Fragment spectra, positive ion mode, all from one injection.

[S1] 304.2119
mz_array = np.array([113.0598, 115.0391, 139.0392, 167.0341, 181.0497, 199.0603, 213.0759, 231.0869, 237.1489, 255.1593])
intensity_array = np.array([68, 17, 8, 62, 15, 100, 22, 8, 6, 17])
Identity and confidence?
The ion is C15H30NO5+. This ion alone may not settle the call. RT 17.5 min.

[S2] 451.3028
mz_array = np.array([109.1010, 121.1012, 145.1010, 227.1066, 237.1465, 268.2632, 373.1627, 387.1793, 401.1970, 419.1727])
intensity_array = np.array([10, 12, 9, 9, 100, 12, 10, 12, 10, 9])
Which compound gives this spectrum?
Tentative composition C24H44NaO6+. Confidence 0.66. RT 18.8 min.
Peak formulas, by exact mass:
  109.1010 C8H13+
  121.1012 C9H13+
  145.1010 C11H13+
  237.1465 C12H22NaO3+

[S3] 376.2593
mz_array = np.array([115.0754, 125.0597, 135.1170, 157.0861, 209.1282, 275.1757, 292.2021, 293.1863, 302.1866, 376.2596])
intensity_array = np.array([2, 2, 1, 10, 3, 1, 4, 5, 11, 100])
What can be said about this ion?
Tentatively CC(C)(C)C(=O)Nc1cc(NC(=O)C(C)(C)C)cc(NC(=O)C(C)(C)C)c1 or a related isomer (C21H33N3O3, [M+H]+). Confidence 0.50. RT 18.6 min.
Chance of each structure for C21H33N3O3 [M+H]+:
  CC(C)(C)C(=O)Nc1cc(NC(=O)C(C)(C)C)cc(NC(=O)C(C)(C)C)c1 15%
  not listed 85%
Peak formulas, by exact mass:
  115.0754 C6H11O2+
  125.0597 C7H9O2+
  135.1170 C10H15+
  157.0861 C8H13O3+
  209.1282 C11H17N2O2+
  275.1757 C16H23N2O2+
  292.2021 C16H26N3O2+ (loss of C5H8O)
  293.1863 C16H25N2O3+ (loss of C5H9N)
  302.1866 C17H24N3O2+ (loss of C4H10O)
  376.2596 C21H34N3O3+ precursor

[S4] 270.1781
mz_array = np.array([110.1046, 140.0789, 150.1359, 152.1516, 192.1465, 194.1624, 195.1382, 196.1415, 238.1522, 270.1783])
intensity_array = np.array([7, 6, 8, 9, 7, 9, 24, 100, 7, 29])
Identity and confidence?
No formula scored well. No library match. RT 19.4 min.

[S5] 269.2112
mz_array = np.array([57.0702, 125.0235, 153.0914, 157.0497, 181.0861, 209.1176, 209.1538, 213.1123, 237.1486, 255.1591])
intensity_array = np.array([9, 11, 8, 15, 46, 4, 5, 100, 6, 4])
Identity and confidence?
The ion is C16H29O3+. This scan alone may not settle the call. Some main peaks are unassigned, so the spectrum may be mixed. RT 20.4 min.

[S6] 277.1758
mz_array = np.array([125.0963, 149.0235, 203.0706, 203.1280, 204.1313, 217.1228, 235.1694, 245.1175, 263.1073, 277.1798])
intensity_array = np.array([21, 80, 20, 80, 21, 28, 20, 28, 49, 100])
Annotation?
Low-mass fragments fit 125.0963 C8H13O+. No formula scored well. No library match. RT 18.3 min.

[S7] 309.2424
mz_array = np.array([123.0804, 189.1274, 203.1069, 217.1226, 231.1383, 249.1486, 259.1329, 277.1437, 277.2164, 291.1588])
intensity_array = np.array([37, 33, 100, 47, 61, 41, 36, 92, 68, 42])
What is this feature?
The ion is C19H33O3+. This scan alone may not settle the call. RT 17.8 min.

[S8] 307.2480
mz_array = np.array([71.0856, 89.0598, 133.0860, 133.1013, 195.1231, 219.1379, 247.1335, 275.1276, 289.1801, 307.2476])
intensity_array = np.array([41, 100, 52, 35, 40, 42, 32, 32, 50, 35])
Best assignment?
C16H35O5+; most likely C16H34O5 as [M+H]+. No structure assigned. RT 18.9 min.

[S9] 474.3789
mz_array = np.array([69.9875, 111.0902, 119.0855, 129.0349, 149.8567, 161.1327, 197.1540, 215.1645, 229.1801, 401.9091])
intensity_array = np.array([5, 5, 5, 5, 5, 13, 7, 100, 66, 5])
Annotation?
Tentative composition C26H52NO6+. This ion alone may not settle the call. Confidence 0.64. RT 19.9 min.
Peak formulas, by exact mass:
  119.0855 C9H11+
  161.1327 C12H17+
  197.1540 C12H21O2+
  215.1645 C12H23O3+
  229.1801 C13H25O3+

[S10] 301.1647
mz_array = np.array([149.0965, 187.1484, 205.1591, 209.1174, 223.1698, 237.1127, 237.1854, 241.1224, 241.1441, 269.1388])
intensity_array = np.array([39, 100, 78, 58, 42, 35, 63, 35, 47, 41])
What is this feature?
C15H25O6+; most likely C15H24O6 as [M+H]+. No structure assigned. Confidence 0.83. RT 17.8 min.
Peak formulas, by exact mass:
  149.0965 C10H13O+
  187.1484 C14H19+
  205.1591 C14H21O+ (loss of CH4O5)
  209.1174 C12H17O3+ (loss of C3H8O3)
  223.1698 C14H23O2+ (loss of CH2O4)
  237.1127 C13H17O4+ (loss of C2H8O2)
  241.1441 C13H21O4+ (loss of C2H4O2)
  269.1388 C14H21O5+ (loss of CH4O)

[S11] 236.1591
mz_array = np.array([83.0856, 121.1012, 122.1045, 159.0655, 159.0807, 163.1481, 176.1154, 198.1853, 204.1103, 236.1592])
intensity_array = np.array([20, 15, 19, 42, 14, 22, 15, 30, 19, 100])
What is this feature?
Low-mass fragments fit 163.1481 C12H19+. No formula scored well. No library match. RT 19.4 min.

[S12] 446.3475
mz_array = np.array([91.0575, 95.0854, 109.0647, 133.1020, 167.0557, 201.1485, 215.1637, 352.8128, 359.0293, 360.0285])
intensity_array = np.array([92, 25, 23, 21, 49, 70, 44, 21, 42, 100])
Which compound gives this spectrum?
The ion is C24H48NO6+. This ion alone may not settle the call. RT 18.6 min.

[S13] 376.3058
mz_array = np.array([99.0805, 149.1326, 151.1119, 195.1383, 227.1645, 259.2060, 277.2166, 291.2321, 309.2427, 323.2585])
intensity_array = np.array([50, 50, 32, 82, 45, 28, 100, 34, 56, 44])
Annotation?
C20H42NO5+; most likely C20H38O5 as [M+NH4]+. No structure assigned. Confidence 0.87. RT 19.8 min.
Peak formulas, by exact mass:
  99.0805 C6H11O+
  149.1326 C11H17+
  151.1119 C10H15O+
  195.1383 C12H19O2+
  259.2060 C18H27O+
  277.2166 C18H29O2+ (loss of C2H13NO3)
  291.2321 C19H31O2+ (loss of CH11NO3)
  309.2427 C19H33O3+ (loss of CH9NO2)
  323.2585 C20H35O3+ (loss of 2 H2O + NH3)

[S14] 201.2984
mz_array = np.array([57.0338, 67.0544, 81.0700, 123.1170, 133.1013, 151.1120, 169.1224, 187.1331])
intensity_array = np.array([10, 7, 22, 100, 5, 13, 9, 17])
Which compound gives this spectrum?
No formula scored well. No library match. RT 17.5 min.

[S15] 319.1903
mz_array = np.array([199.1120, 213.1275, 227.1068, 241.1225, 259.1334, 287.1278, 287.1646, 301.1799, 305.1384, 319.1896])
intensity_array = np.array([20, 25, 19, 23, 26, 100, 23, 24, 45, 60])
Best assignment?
The ion is C19H27O4+. Confidence 1.00. RT 18.5 min.
Peak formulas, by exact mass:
  199.1120 C14H15O+
  213.1275 C15H17O+
  241.1225 C16H17O2+ (loss of C3H10O2)
  259.1334 C16H19O3+ (loss of C3H8O)
  287.1646 C18H23O3+ (loss of CH4O)
  301.1799 C19H25O3+ (loss of H2O)
  319.1896 C19H27O4+ precursor

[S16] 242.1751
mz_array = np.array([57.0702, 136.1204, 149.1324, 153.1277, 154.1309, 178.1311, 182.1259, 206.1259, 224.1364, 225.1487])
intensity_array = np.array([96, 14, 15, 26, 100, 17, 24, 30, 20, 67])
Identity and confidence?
C13H24NO3+; most likely C13H20O3 as [M+NH4]+. No structure assigned. RT 18.7 min.

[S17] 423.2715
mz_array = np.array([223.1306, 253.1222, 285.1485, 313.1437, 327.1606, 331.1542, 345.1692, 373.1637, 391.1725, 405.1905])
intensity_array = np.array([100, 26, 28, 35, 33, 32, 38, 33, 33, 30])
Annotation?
No formula scored well. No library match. RT 17.5 min.

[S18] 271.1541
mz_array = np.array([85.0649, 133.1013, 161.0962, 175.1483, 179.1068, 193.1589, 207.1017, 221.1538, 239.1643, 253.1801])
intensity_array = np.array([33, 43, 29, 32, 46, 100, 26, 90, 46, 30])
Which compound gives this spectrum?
C14H23O5+; most likely C14H22O5 as [M+H]+. No structure assigned. Confidence 0.85. RT 18.9 min.
Peak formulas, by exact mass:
  85.0649 C5H9O+
  133.1013 C10H13+
  161.0962 C11H13O+
  175.1483 C13H19+ (loss of CH4O5)
  179.1068 C11H15O2+ (loss of C3H8O3)
  193.1589 C13H21O+ (loss of CH2O4)
  207.1017 C12H15O3+ (loss of C2H8O2)

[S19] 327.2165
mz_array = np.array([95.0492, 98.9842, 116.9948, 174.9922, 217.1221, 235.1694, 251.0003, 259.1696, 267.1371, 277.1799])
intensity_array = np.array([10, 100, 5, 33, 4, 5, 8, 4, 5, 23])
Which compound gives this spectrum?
Tentative composition C18H31O5+. This spectrum alone may not be enough to confirm it. Some main peaks are unassigned, so the spectrum may be mixed. RT 18.6 min.

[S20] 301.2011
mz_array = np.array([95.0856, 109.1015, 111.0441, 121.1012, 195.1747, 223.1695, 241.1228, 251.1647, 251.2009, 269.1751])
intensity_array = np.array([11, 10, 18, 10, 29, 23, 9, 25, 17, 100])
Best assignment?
C16H29O5+; most likely C16H28O5 as [M+H]+. No structure assigned. Confidence 0.89. RT 19.0 min.
Peak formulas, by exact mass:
  95.0856 C7H11+
  109.1015 C8H13+
  111.0441 C6H7O2+
  121.1012 C9H13+
  195.1747 C13H23O+
  223.1695 C14H23O2+ (loss of C2H6O3)
  251.1647 C15H23O3+ (loss of CH6O2)
  269.1751 C15H25O4+ (loss of CH4O)

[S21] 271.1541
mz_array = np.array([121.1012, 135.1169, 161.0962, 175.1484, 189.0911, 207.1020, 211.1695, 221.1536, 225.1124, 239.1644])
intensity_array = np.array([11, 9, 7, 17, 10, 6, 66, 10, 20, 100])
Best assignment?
C14H23O5+; most likely C14H22O5 as [M+H]+. No structure assigned. Confidence 0.90. RT 18.3 min.
Peak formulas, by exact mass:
  121.1012 C9H13+
  135.1169 C10H15+
  161.0962 C11H13O+
  175.1484 C13H19+ (loss of CH4O5)
  189.0911 C12H13O2+ (loss of C2H10O3)
  207.1020 C12H15O3+ (loss of C2H8O2)
  225.1124 C12H17O4+ (loss of C2H6O)

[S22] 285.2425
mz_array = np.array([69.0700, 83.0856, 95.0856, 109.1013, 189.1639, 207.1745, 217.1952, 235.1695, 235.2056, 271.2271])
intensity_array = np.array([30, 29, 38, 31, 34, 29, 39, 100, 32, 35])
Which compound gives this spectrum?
The ion is C17H33O3+. Confidence 0.97. RT 20.2 min.
Peak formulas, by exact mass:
  69.0700 C5H9+
  83.0856 C6H11+
  95.0856 C7H11+
  109.1013 C8H13+
  189.1639 C14H21+ (loss of C3H12O3)
  207.1745 C14H23O+ (loss of C3H10O2)
  217.1952 C16H25+ (loss of CH8O3)
  235.2056 C16H27O+ (loss of CH6O2)
  271.2271 C16H31O3+ (loss of CH2)

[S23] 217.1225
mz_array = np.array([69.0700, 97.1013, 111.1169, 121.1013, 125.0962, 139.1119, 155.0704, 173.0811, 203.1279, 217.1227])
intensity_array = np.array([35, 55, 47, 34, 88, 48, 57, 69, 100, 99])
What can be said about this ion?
The ion is C14H17O2+. Confidence 0.99. RT 20.4 min.
Peak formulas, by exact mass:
  69.0700 C5H9+
  97.1013 C7H13+
  121.1013 C9H13+ (loss of C5H4O2)
  125.0962 C8H13O+ (loss of C6H4O)
  217.1227 C14H17O2+ precursor

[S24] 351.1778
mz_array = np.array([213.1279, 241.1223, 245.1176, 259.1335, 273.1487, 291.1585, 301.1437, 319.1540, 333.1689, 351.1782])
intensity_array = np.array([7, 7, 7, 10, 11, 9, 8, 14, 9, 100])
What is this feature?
C17H28NaO6+; most likely C17H28O6 as [M+Na]+. No structure assigned. This ion alone may not settle the call. Confidence 0.87. RT 18.2 min.
Peak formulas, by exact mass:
  213.1279 C15H17O+
  241.1223 C16H17O2+
  245.1176 C15H17O3+
  259.1335 C16H19O3+ (loss of CH9NaO3)
  273.1487 C17H21O3+ (loss of H7NaO3)
  291.1585 C17H23O4+ (loss of H5NaO2)
  351.1782 C17H28NaO6+ precursor

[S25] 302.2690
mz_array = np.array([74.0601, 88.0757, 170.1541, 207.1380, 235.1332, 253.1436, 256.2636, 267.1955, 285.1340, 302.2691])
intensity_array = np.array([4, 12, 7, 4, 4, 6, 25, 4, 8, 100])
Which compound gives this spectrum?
C17H36NO3+; most likely C17H35NO3 as [M+H]+. No structure assigned. Confidence 0.85. RT 17.9 min.
Peak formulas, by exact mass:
  74.0601 C3H8NO+
  88.0757 C4H10NO+
  170.1541 C10H20NO+
  256.2636 C16H34NO+ (loss of CH2O2)
  302.2691 C17H36NO3+ precursor

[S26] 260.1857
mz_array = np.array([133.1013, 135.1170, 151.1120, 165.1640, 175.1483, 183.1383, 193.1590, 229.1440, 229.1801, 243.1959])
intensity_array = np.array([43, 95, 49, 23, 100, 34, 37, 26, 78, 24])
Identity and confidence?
The ion is C13H26NO4+. Confidence 1.00. RT 20.1 min.
Peak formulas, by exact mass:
  133.1013 C10H13+
  135.1170 C10H15+
  151.1120 C10H15O+
  165.1640 C12H21+ (loss of CH5NO4)
  183.1383 C11H19O2+ (loss of C2H7NO2)
  229.1440 C12H21O4+ (loss of CH5N)

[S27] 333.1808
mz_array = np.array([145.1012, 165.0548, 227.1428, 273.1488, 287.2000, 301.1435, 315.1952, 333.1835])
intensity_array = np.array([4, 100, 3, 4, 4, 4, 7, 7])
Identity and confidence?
Likely Isoxaben, CCC(C)(CC)c1cc(NC(=O)c2c(OC)cccc2OC)on1 or a close isomer (C18H24N2O4, [M+H]+). Confidence 0.83. RT 19.7 min.
Chance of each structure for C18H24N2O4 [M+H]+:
  Isoxaben, CCC(C)(CC)c1cc(NC(=O)c2c(OC)cccc2OC)on1 18%
  not listed 82%
Peak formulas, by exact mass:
  165.0548 C9H9O3+
  273.1488 C17H21O3+ (loss of CH4N2O)
  333.1835 C18H25N2O4+ precursor

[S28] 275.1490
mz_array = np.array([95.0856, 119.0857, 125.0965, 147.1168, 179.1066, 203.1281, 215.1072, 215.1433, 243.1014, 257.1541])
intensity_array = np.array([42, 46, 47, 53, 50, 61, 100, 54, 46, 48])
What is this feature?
Precursor loses C6H12O6 to 95.0856. Low-mass fragments fit 125.0965 C8H13O+, 95.0856 C7H11+. No formula scored well. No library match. RT 18.3 min.

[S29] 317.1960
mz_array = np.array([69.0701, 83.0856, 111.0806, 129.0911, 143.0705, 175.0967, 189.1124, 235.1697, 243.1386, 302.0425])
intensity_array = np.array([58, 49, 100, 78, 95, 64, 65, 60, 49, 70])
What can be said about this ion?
C16H29O6+; most likely C16H28O6 as [M+H]+. No structure assigned. Confidence 0.81. RT 19.7 min.
Peak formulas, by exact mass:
  69.0701 C5H9+
  83.0856 C6H11+
  111.0806 C7H11O+
  129.0911 C7H13O2+
  143.0705 C7H11O3+
  175.0967 C8H15O4+
  189.1124 C9H17O4+
  235.1697 C15H23O2+ (loss of CH6O4)

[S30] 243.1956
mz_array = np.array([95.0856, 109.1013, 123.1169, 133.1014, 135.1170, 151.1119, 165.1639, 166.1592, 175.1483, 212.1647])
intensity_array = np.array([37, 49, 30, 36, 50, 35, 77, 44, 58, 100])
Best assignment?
C14H27O3+; most likely C14H26O3 as [M+H]+. No structure assigned. Confidence 0.88. RT 20.3 min.
Peak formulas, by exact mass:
  95.0856 C7H11+
  109.1013 C8H13+
  123.1169 C9H15+
  133.1014 C10H13+
  165.1639 C12H21+ (loss of C2H6O3)
  175.1483 C13H19+ (loss of CH8O3)

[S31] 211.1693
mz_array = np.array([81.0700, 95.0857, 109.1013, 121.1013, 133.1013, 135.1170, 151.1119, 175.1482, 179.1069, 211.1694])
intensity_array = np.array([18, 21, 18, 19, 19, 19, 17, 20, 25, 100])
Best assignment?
C13H23O2+; most likely C13H22O2 as [M+H]+. No structure assigned. Confidence 0.84. RT 18.3 min.
Peak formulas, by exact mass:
  81.0700 C6H9+
  95.0857 C7H11+
  109.1013 C8H13+
  121.1013 C9H13+ (loss of C4H10O2)
  133.1013 C10H13+ (loss of C3H10O2)
  135.1170 C10H15+ (loss of C3H8O2)
  151.1119 C10H15O+ (loss of C3H8O)
  175.1482 C13H19+ (loss of 2 H2O)
  211.1694 C13H23O2+ precursor

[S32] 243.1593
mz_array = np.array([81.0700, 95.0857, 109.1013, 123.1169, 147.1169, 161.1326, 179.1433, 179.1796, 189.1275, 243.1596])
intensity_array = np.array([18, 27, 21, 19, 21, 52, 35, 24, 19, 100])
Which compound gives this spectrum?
C13H23O4+; most likely C13H22O4 as [M+H]+. No structure assigned. Confidence 0.93. RT 18.9 min.
Peak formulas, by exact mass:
  81.0700 C6H9+
  95.0857 C7H11+
  109.1013 C8H13+
  123.1169 C9H15+
  147.1169 C11H15+ (loss of C2H8O4)
  161.1326 C12H17+ (loss of CH6O4)
  179.1433 C12H19O+ (loss of CH2O2 + H2O)
  189.1275 C13H17O+ (loss of 3 H2O)
  243.1596 C13H23O4+ precursor

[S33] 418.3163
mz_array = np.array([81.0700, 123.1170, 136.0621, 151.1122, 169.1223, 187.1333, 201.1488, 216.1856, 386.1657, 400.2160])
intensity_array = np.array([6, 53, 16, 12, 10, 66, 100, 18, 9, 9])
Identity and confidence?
C22H44NO6+; most likely C11H20O3 as [2M+NH4]+. No structure assigned. This ion alone may not settle the call. Confidence 0.87. RT 17.5 min.
Peak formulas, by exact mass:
  81.0700 C6H9+
  123.1170 C9H15+
  151.1122 C10H15O+
  169.1223 C10H17O2+
  187.1333 C10H19O3+
  201.1488 C11H21O3+

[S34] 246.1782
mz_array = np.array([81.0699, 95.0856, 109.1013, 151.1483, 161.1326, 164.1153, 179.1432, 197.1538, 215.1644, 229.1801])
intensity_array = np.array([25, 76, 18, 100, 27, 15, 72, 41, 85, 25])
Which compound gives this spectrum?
Tentative composition C13H25O4+. What was isolated is the M+1 isotope of that ion. Confidence 0.66. RT 20.2 min.

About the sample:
Listed for the study as a whole: Synechococcus, environmental samples
Acquired on: Q Exactive HF
Preparation in this study: Extracts analysed by reversed-phase LC-MS/MS on a Q Exactive HF in positive mode; triplicate injections.
Run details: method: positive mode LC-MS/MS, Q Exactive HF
Data set: DOM Interlab-LCMS 2021 - Lab24
